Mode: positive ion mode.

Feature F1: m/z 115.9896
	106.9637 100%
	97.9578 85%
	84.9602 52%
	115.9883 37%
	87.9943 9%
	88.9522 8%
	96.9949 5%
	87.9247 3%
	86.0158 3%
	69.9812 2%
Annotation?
Likely inorganic or metal-containing ion. Confidence 0.80. Retention 19.8 min.

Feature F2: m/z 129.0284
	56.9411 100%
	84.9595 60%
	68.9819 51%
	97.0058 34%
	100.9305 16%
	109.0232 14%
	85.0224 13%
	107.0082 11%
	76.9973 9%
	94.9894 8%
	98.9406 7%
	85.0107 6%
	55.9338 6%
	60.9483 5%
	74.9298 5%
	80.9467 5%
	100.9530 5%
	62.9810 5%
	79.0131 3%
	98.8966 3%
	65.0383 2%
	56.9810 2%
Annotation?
Likely inorganic or metal-containing ion. This scan alone may not settle the call. Confidence 0.78. Retention 24.9 min.

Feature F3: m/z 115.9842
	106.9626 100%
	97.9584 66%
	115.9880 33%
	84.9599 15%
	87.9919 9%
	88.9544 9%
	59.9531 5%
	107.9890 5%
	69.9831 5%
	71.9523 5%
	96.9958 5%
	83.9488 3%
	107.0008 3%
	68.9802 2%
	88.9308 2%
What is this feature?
Likely inorganic or metal-containing ion. Confidence 0.80. Retention 24.0 min.

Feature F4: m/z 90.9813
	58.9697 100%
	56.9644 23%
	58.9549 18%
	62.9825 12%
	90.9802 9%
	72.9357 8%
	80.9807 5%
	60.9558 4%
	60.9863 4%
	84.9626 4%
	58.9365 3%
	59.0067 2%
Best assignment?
Likely inorganic or metal-containing ion. Confidence 0.80. Retention 19.6 min.

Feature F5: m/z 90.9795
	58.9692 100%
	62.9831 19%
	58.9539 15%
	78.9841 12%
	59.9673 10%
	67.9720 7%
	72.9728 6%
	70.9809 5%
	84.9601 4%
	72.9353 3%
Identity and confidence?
Likely inorganic or metal-containing ion. Confidence 0.80. Retention 19.9 min.

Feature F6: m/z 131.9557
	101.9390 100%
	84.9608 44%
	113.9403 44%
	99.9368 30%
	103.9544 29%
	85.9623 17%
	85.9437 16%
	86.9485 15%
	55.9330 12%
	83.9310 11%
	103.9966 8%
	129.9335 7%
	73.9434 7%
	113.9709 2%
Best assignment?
Likely inorganic or metal-containing ion. Confidence 0.80. Retention 19.6 min.

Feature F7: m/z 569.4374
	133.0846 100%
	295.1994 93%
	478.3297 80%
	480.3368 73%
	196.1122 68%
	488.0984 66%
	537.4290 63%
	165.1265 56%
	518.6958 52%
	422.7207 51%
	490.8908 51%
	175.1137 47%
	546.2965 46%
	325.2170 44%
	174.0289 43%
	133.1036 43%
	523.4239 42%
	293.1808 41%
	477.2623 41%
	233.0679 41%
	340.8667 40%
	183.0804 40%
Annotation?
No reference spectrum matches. Formula: undetermined. Retention 18.0 min.

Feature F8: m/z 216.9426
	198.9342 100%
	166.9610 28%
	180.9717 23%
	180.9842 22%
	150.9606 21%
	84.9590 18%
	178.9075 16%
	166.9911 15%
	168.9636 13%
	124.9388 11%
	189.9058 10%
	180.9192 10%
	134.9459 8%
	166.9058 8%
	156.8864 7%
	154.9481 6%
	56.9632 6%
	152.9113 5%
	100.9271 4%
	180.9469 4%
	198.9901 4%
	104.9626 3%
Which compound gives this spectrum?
Likely inorganic or metal-containing ion. Confidence 0.65. Retention 21.6 min.

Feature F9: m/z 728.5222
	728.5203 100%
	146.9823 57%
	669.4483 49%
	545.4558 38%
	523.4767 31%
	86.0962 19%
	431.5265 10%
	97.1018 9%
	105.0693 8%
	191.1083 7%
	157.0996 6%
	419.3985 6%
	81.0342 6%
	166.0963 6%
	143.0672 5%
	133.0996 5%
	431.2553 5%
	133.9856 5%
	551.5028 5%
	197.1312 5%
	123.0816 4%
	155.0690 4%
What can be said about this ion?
C38H76NNaO8P+; most likely C38H76NO8P as [M+Na]+. No structure assigned. Likely class: Glycerophospholipids. Confidence 0.98. Retention 18.0 min.
Peak formulas, by exact mass: 728.5203: precursor; 669.4483: C35H67NaO8P+ loss of C3H9N; 523.4767: C36H61NO+•; 155.0690: C6H12NaO3+; 146.9823: C2H5NaO4P+; 143.0672: C5H12NaO3+; 105.0693: C8H9+; 97.1018: C7H13+; 86.0962: C5H12N+; 81.0342: C5H5O+

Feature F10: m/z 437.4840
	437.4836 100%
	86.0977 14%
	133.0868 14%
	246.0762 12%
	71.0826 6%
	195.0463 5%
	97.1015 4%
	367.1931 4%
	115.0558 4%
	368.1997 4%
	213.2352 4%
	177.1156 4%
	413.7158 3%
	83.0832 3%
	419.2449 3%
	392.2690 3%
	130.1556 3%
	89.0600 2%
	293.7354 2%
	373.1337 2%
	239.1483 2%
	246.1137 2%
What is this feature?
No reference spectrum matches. Formula: undetermined. Retention 17.6 min.

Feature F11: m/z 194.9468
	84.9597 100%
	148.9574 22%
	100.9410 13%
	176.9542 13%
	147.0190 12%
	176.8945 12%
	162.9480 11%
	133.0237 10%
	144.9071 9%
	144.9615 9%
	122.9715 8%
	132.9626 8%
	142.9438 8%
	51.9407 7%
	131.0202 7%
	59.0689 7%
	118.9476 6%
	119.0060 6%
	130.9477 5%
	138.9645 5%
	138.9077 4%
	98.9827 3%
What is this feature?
Likely inorganic or metal-containing ion. Confidence 0.65. Retention 18.7 min.

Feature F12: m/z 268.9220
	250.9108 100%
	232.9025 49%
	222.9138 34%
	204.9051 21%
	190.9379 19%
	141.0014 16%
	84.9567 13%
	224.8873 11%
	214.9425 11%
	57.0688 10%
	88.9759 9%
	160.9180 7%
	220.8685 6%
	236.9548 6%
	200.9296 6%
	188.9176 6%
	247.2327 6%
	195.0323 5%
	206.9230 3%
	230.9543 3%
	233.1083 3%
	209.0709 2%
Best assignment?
Likely inorganic or metal-containing ion. Confidence 0.65. Retention 24.1 min.

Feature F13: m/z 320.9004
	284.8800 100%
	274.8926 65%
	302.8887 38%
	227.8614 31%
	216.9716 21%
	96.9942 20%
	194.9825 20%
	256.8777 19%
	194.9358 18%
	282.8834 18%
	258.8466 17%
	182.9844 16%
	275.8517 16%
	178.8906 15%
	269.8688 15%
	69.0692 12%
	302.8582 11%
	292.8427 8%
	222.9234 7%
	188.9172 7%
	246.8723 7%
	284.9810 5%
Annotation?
Likely inorganic or metal-containing ion. Confidence 0.65. Retention 25.0 min.

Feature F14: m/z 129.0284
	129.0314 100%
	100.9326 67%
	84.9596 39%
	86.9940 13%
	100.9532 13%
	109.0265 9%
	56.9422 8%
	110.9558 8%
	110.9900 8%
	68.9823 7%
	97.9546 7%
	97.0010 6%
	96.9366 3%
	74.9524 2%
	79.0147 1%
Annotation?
Likely inorganic or metal-containing ion. Confidence 0.80. Retention 24.3 min.

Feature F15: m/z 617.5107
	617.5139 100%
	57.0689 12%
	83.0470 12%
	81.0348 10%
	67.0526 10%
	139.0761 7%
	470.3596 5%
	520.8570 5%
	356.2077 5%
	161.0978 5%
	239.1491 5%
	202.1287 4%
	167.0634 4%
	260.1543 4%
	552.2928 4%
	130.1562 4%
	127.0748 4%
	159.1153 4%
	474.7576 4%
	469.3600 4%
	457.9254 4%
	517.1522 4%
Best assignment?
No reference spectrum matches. Formula: undetermined. Retention 17.9 min.

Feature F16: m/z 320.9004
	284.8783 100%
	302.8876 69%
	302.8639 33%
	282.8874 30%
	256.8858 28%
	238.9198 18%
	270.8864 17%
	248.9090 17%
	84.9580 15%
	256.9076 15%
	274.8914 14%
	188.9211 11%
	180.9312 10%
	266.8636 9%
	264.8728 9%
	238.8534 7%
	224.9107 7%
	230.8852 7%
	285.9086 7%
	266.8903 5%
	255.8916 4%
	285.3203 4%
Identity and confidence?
Likely inorganic or metal-containing ion. Confidence 0.65. Retention 20.5 min.

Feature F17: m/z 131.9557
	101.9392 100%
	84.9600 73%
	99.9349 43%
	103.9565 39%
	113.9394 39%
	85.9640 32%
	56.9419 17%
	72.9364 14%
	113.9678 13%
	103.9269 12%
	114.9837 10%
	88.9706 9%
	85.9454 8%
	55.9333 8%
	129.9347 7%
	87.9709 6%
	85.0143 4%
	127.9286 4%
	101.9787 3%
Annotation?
Likely inorganic or metal-containing ion. Confidence 0.80. Retention 21.5 min.

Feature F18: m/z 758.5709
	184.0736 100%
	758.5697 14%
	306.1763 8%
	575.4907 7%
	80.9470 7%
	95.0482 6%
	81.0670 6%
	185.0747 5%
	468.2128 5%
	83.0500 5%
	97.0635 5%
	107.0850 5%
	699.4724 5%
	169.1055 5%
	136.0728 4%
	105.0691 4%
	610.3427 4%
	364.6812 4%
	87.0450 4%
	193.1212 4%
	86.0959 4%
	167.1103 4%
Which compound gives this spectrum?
C42H81NO8P+; most likely C42H80NO8P as [M+H]+. No structure assigned. Likely class: Glycerophospholipids. Confidence 0.90. Retention 18.2 min.
Peak formulas, by exact mass: 758.5697: precursor; 184.0736: C5H15NO4P+; 107.0850: C8H11+; 105.0691: C8H9+; 83.0500: C5H7O+

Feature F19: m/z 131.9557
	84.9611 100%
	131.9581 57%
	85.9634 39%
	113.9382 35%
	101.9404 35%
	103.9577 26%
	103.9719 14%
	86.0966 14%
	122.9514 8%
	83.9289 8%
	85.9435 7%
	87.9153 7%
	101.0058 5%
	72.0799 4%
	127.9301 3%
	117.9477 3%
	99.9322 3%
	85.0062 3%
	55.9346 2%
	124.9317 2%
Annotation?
Likely inorganic or metal-containing ion. Confidence 0.80. Retention 22.5 min.

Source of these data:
Sample origin: Mus musculus
Instrument: 6545 Q-TOF LC/MS
Treatment: ARDS, engineered EVs (IL4)
Material: bronchoalveolar lavage fluid
Latitude and longitude as deposited: 40.00 N, 83.02 W
Health: ARDS
Extract: chloroform-methanol-water (1:3:1)
Data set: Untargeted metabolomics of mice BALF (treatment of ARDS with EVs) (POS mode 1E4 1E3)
